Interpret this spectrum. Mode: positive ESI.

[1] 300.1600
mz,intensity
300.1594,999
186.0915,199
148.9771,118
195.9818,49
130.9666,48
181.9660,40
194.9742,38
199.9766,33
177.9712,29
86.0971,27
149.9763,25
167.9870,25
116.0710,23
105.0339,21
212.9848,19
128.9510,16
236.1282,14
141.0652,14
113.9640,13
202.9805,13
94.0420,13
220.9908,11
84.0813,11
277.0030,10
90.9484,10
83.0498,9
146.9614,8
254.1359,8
Likely formula C18H21NO3 ([M+H]+, ion C18H22NO3+). Retention time: 3.8 min.

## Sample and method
Organism: Alteromonas
Acquired on: Q Exactive
Preparation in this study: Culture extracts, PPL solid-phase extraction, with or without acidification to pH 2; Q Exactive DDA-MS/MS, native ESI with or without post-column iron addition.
Run details: medium: iron-free medium; extract: PPL SPE, acidified to pH 2; method: native ESI with post-column iron addition; genotype: wild type
Dataset: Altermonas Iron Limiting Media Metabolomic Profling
